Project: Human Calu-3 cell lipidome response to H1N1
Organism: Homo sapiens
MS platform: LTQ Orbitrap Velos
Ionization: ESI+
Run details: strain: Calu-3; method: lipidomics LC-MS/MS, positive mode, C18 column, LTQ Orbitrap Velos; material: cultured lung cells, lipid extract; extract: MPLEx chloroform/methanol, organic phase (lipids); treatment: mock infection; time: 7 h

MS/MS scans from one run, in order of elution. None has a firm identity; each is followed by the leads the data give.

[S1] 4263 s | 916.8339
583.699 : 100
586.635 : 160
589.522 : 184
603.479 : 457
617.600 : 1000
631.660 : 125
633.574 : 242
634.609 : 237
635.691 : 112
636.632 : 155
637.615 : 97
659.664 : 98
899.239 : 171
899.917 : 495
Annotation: Tentative composition C58H110NO6+.

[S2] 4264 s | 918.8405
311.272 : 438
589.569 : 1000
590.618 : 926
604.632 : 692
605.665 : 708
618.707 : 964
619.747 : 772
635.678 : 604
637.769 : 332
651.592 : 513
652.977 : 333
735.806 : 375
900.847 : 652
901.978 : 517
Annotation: Tentative composition C58H110NO6+. What was isolated is the M+2 isotope of that ion.

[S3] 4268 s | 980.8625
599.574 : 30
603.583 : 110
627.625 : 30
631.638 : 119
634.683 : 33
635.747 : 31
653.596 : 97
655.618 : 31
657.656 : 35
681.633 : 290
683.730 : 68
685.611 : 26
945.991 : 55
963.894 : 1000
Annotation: Tentative composition C63H114NO6+. Much of the strong signal is not assigned to this ion.

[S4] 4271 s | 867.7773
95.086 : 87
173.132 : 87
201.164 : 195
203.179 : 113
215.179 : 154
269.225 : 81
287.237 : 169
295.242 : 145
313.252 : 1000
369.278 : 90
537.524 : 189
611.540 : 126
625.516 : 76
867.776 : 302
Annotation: Tentative composition C57H103O5+. This ion alone may not settle the call. Confidence 0.53.
Peaks: 867.776 precursor; 625.516 C41H69O4+; 611.540 C41H71O3+; 537.524 C35H69O3+; 369.278 C25H37O2+; 313.252 C22H33O+; 295.242 C22H31+; 287.237 C20H31O+; 269.225 C20H29+; 215.179 C16H23+; 203.179 C15H23+; 201.164 C15H21+; 173.132 C13H17+; 95.086 C7H11+

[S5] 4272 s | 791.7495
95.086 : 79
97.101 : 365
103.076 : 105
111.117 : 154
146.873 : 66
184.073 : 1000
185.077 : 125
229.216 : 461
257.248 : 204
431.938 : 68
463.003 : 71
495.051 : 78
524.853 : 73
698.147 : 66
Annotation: Low-mass fragments fit 111.117 C8H15+, 103.076 C5H11O2+, 97.101 C7H13+, 95.086 C7H11+.

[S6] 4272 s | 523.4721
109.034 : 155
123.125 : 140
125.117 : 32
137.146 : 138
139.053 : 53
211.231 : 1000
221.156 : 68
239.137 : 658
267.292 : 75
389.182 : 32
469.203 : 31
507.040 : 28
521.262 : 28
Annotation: Composition C33H63O4+; not identified further. This scan alone may not settle the call.

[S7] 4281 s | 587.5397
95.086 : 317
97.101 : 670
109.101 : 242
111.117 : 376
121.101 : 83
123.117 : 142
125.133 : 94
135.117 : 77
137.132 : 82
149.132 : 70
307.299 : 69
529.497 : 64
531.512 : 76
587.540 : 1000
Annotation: Tentative composition C39H71O3+.
Peaks: 587.540 precursor; 531.512 C36H67O2+; 529.497 C36H65O2+; 307.299 C21H39O+; 149.132 C11H17+; 137.132 C10H17+; 135.117 C10H15+; 125.133 C9H17+; 123.117 C9H15+; 121.101 C9H13+; 111.117 C8H15+; 109.101 C8H13+; 97.101 C7H13+; 95.086 C7H11+

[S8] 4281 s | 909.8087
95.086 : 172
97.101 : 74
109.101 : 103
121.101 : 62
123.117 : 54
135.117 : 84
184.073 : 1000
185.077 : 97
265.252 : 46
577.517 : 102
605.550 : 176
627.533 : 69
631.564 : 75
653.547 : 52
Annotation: Low-mass fragments fit 135.117 C10H15+, 123.117 C9H15+, 121.101 C9H13+, 109.101 C8H13+, 97.101 C7H13+, 95.086 C7H11+.

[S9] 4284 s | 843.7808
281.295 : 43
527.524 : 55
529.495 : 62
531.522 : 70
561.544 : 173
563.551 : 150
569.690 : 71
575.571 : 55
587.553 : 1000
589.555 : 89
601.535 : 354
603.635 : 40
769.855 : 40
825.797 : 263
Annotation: Tentative composition C55H103O5+. This scan alone may not settle the call. Much of the strong signal is not assigned to this ion.

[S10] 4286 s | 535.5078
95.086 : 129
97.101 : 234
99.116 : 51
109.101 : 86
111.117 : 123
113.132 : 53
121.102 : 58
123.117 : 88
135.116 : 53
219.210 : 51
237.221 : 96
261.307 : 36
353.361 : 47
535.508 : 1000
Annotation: Tentative composition C35H67O3+. Confidence 0.58.
Peaks: 535.508 precursor; 237.221 C16H29O+; 219.210 C16H27+; 135.116 C10H15+; 123.117 C9H15+; 121.102 C9H13+; 113.132 C8H17+; 111.117 C8H15+; 109.101 C8H13+; 99.116 C7H15+; 97.101 C7H13+; 95.086 C7H11+

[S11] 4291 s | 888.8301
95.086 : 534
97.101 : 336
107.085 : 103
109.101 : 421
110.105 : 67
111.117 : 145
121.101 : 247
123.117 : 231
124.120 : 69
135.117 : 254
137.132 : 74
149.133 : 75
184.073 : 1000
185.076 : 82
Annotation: Low-mass fragments fit 149.133 C11H17+, 137.132 C10H17+, 135.117 C10H15+, 123.117 C9H15+, 121.101 C9H13+, 111.117 C8H15+, 109.101 C8H13+, 107.085 C8H11+, 97.101 C7H13+, 95.086 C7H11+.

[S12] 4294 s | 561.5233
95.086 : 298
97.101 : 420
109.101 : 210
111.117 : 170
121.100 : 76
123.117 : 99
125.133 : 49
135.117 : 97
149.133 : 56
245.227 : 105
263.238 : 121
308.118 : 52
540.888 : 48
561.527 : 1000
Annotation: Ranked ion formulas (unconfirmed): C37H69O3+, score 0.61. If right, neutral C37H68O3, [M+H]+. If C37H69O3+: main product ions: 263.238 C18H31O+, 245.227 C18H29+, 149.133 C11H17+, 135.117 C10H15+, 125.133 C9H17+, 123.117 C9H15+, 121.100 C9H13+, 111.117 C8H15+, 109.101 C8H13+, 97.101 C7H13+, 95.086 C7H11+.

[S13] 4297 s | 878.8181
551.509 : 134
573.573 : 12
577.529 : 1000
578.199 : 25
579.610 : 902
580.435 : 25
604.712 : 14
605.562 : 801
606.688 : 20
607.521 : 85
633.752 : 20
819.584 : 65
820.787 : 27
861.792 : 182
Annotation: Composition C55H108NO6+; not identified further.

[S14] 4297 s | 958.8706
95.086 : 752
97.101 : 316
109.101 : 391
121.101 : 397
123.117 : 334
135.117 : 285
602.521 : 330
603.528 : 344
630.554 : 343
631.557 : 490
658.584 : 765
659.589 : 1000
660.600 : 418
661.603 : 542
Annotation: Composition C61H114NO6+; not identified further. What was isolated is the M+2 isotope of that ion.

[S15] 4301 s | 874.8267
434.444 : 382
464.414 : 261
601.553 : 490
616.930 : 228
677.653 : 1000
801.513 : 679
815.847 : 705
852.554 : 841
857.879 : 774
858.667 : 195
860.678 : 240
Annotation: Tentative composition C56H108NO5+. This scan alone may not settle the call.

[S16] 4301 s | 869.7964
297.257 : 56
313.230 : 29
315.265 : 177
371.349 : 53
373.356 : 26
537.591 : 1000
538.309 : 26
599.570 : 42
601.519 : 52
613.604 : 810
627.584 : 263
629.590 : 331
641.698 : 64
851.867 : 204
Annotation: Composition C57H105O5+; not identified further. This scan alone may not settle the call. Much of the strong signal is not assigned to this ion.

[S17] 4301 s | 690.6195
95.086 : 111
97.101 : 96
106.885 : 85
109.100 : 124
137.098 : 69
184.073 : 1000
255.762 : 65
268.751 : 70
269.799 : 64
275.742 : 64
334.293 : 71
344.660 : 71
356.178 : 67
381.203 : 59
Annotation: Low-mass fragments fit 109.100 C8H13+, 97.101 C7H13+, 95.086 C7H11+.

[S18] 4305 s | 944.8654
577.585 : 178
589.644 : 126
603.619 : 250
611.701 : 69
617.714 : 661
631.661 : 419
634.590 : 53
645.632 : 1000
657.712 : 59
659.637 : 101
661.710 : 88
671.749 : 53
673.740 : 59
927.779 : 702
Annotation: Tentative composition C60H114NO6+.

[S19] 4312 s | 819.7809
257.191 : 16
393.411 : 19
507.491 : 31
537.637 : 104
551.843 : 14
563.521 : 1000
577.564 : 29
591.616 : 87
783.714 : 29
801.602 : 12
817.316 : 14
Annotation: Composition C53H103O5+; not identified further. This scan alone may not settle the call. Much of the strong signal is not assigned to this ion.

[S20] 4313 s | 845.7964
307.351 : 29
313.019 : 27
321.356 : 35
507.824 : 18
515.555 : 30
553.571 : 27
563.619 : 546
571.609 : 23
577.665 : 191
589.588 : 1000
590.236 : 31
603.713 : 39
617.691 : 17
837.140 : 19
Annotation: Tentative composition C55H105O5+. This scan alone may not settle the call.

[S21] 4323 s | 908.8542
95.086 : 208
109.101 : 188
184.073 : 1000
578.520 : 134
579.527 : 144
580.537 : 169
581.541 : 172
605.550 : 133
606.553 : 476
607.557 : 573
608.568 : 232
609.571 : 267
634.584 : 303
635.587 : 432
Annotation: Low-mass fragments fit 109.101 C8H13+, 95.086 C7H11+.

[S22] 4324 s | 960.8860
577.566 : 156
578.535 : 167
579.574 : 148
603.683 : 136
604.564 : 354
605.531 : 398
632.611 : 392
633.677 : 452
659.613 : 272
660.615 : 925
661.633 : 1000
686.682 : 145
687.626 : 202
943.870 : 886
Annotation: Tentative composition C61H116NO6+. What was isolated is the M+2 isotope of that ion.

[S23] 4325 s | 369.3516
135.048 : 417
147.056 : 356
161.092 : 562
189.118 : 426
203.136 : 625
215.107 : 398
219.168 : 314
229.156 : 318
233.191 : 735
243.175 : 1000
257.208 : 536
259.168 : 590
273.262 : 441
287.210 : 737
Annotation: Composition C27H45+; not identified further. This scan alone may not settle the call. Much of the strong signal is not assigned to this ion.

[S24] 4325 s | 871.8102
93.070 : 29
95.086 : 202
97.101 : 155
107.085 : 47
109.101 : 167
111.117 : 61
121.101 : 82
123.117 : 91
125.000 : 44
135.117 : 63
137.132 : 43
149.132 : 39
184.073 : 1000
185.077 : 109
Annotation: Low-mass fragments fit 135.117 C10H15+, 123.117 C9H15+, 121.101 C9H13+, 111.117 C8H15+, 109.101 C8H13+, 97.101 C7H13+, 95.086 C7H11+.

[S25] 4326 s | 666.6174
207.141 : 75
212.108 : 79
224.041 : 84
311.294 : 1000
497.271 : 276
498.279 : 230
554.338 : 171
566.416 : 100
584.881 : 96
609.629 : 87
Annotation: Ranked ion formulas (unconfirmed): C45H80NO2+, score 0.08.

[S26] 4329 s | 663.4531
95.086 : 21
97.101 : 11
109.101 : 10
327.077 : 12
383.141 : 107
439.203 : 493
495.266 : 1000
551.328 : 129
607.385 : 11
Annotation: [M+H]+ of C42H63O4P; probably Tris(2,4-di-tert-butylphenyl)phosphate, CC(C)(C)c1ccc(OP(=O)(Oc2ccc(C(C)(C)C)cc2C(C)(C)C)Oc2ccc(C(C)(C)C)cc2C(C)(C)C)c(C(C)(C)C)c1 or a near isomer. Class: Organic phosphoric acids and derivatives. Confidence 0.83.
Ranked candidates for C42H63O4P [M+H]+: Tris(2,4-di-tert-butylphenyl)phosphate, CC(C)(C)c1ccc(OP(=O)(Oc2ccc(C(C)(C)C)cc2C(C)(C)C)Oc2ccc(C(C)(C)C)cc2C(C)(C)C)c(C(C)(C)C)c1: 0.43; tris(3,5-ditert-butylphenyl) phosphate, CC(C)(C)c1cc(OP(=O)(Oc2cc(C(C)(C)C)cc(C(C)(C)C)c2)Oc2cc(C(C)(C)C)cc(C(C)(C)C)c2)cc(C(C)(C)C)c1: 0.03; none of these: 0.54
Peaks: 551.328 C34H48O4P+; 495.266 C30H40O4P+; 439.203 C26H32O4P+; 383.141 C22H24O4P+

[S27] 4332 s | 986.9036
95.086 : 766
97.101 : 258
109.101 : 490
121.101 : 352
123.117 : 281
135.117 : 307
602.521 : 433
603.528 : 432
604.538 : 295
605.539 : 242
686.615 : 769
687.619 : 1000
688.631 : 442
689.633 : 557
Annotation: Tentative composition C63H118NO6+. What was isolated is the M+2 isotope of that ion. Confidence 0.58.

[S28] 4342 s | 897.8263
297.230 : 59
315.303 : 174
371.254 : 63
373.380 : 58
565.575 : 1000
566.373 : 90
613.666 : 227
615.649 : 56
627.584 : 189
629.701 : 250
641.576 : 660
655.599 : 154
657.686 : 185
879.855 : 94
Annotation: Composition C59H109O5+; not identified further. This scan alone may not settle the call.

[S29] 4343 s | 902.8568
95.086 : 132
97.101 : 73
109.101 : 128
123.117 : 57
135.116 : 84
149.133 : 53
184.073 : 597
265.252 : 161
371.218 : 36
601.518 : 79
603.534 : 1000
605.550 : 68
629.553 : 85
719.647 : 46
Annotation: Low-mass fragments fit 149.133 C11H17+, 135.116 C10H15+, 123.117 C9H15+, 109.101 C8H13+, 97.101 C7H13+, 95.086 C7H11+.
